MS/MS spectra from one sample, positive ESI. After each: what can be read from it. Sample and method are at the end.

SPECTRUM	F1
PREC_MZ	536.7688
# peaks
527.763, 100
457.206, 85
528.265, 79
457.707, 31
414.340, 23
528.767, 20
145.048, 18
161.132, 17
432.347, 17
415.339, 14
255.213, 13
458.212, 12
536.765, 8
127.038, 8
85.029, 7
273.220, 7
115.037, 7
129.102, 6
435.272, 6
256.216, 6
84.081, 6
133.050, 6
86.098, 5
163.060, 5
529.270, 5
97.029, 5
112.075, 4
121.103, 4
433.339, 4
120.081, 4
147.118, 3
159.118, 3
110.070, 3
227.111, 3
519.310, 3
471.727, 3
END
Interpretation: By mass alone: 161.132 C12H17+, 129.102 C6H13N2O+, 127.038 C6H7O3+, 84.081 C5H10N+. tR 4.1 min.

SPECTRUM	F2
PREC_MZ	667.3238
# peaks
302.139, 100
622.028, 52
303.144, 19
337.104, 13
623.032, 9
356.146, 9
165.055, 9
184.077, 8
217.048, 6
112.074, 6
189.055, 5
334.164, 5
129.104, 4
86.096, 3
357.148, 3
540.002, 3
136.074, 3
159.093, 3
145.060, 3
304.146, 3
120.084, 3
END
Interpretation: Tentative composition C36H47N2O10+. Another ion of the same compound would help confirm this. tR 4.9 min.
Peak formulas, by exact mass: 334.164 C18H24NO5+; 302.139 C17H20NO4+; 217.048 C12H9O4+; 189.055 C11H9O3+; 165.055 C9H9O3+

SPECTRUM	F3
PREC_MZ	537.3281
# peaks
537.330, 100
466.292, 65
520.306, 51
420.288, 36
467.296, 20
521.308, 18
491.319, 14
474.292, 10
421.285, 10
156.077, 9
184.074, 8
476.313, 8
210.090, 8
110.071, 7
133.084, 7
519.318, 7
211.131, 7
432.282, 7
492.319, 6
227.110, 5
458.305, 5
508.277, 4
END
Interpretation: By mass alone: 156.077 C6H10N3O2+, 110.071 C5H8N3+. tR 4.6 min.

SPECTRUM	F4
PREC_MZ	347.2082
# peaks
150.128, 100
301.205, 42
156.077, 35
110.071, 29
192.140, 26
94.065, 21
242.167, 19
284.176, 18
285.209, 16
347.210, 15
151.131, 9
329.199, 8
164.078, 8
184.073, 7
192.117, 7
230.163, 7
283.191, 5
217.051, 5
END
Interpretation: By mass alone: 150.128 C10H16N+, 110.071 C5H8N3+, 94.065 C6H8N+. Often a marker: 110.071 (histidine immonium); isomers are possible. tR 4.6 min.

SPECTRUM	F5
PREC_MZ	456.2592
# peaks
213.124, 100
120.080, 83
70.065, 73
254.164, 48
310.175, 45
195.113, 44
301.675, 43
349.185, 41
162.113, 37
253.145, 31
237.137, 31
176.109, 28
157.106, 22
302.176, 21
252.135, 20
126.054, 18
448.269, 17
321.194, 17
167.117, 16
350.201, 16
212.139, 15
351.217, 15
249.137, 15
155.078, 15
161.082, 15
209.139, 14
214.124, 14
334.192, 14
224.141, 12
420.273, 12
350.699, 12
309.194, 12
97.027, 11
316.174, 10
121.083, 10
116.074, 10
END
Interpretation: By mass alone: 167.117 C9H15N2O+, 161.082 C8H9N4+, 120.080 C8H10N+, 70.065 C4H8N+. Often a marker: 120.080 (phenylalanine immonium), 70.065 (proline immonium); isomers are possible. tR 3.0 min.

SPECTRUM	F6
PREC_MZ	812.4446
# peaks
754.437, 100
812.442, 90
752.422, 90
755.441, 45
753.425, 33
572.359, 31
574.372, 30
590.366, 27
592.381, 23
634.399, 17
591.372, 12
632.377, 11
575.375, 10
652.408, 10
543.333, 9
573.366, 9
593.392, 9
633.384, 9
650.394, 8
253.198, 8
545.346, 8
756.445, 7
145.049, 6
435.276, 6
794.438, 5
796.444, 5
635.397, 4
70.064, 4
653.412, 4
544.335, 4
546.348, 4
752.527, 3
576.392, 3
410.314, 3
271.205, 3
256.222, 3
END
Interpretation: Precursor loses C2H4O2 to 752.422, C6H12O6 to 632.377. tR 4.0 min.

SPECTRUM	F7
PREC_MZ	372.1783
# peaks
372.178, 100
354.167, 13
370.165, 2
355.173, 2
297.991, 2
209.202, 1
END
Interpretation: Tentative composition C19H27NNaO5+. tR 4.8 min.
Peak formulas, by exact mass: 372.178 C19H27NNaO5+ (precursor); 354.167 C19H25NNaO4+ (loss of H2O)

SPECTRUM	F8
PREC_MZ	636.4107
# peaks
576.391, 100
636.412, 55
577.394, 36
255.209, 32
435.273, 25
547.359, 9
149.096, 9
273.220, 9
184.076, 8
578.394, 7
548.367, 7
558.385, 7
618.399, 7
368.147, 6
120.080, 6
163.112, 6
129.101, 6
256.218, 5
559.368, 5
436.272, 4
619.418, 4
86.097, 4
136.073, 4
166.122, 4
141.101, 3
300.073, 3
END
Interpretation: Ion C35H58NO9+, likely [M+H]+ of C35H57NO9; structure open. tR 4.5 min.

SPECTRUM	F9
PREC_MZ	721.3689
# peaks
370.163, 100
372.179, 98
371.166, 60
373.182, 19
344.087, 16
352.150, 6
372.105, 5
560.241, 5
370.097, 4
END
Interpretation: Ion C38H54N2NaO10+, likely [2M+Na]+ of C19H27NO5; structure open. Another ion of the same compound would help confirm this. tR 4.7 min.
Peak formulas, by exact mass: 372.105 C17H19NNaO7+; 370.163 C19H25NNaO5+; 352.150 C19H23NNaO4+

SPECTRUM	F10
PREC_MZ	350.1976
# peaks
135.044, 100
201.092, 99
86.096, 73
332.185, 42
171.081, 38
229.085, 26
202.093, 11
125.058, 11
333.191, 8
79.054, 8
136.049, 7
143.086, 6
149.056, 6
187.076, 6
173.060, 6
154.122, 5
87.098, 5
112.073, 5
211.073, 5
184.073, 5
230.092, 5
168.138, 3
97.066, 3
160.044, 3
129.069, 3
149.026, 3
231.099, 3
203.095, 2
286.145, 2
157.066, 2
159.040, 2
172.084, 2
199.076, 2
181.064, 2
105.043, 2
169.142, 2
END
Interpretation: Tentative composition C19H28NO5+. Another ion of the same compound would help confirm this. tR 4.8 min.
Peak formulas, by exact mass: 332.185 C19H26NO4+ (loss of H2O); 173.060 C11H9O2+; 171.081 C12H11O+; 154.122 C9H16NO+; 135.044 C8H7O2+; 86.096 C5H12N+; 79.054 C6H7+

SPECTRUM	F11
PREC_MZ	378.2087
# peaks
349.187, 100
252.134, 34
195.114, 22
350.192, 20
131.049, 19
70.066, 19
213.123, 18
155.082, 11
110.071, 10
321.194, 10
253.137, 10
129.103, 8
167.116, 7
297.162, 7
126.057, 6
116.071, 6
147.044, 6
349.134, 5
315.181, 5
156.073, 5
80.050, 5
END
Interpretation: By mass alone: 116.071 C5H10NO2+, 110.071 C5H8N3+. tR 3.2 min.

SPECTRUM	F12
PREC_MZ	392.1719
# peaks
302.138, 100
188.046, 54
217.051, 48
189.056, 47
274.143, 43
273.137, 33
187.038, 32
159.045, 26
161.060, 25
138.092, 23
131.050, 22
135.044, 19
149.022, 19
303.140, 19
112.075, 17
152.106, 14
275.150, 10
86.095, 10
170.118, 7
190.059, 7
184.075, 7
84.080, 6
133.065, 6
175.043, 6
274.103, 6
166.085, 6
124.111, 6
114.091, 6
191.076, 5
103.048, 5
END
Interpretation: By mass alone: 114.091 C6H12NO+, 112.075 C6H10NO+, 84.080 C5H10N+. tR 4.6 min.

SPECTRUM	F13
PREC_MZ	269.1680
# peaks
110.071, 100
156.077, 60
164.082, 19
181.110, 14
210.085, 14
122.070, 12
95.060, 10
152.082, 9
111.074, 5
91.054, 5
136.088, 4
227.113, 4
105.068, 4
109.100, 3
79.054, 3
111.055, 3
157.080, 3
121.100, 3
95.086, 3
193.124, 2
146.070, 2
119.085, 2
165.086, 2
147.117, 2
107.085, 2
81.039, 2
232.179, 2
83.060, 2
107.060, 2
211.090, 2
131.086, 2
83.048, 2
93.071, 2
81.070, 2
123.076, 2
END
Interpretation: By mass alone: 95.060 C5H7N2+. tR 4.5 min.

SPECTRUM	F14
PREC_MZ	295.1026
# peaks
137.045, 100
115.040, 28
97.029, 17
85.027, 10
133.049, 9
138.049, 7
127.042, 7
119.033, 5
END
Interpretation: Ion formula C11H19O9+; adduct and structure open. This scan alone may not settle the call. tR 4.1 min.

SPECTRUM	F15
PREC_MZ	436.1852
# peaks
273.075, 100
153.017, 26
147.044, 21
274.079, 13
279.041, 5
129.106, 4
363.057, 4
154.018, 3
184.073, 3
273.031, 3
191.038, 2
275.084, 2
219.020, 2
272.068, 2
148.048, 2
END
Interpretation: Tentative formulas, best first: C17H31N3O8P+, score 0.12. tR 4.0 min.

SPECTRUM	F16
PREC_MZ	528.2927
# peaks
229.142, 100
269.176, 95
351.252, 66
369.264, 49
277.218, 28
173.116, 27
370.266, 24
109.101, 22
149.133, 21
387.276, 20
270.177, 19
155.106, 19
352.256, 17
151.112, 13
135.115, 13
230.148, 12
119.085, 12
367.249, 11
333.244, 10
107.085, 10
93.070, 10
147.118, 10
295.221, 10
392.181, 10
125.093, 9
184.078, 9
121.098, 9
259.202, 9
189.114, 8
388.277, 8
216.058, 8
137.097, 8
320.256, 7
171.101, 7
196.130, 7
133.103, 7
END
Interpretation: By mass alone: 171.101 C9H15O3+, 151.112 C10H15O+, 119.085 C9H11+, 109.101 C8H13+, 107.085 C8H11+, 93.070 C7H9+. tR 4.5 min.

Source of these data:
Source given for the study: food metagenome
Instrument: maXis
This injection: setting: solid material, frozen; method: C18 reverse phase UHPLC, ESI positive, Bruker maXis impact HD; extract: ethanol-water (19:1); material: Egg_omelet_or_scrambled_egg_with_meat_made_without_fat
Study: GFOP - Food - Beverage - Data set 1
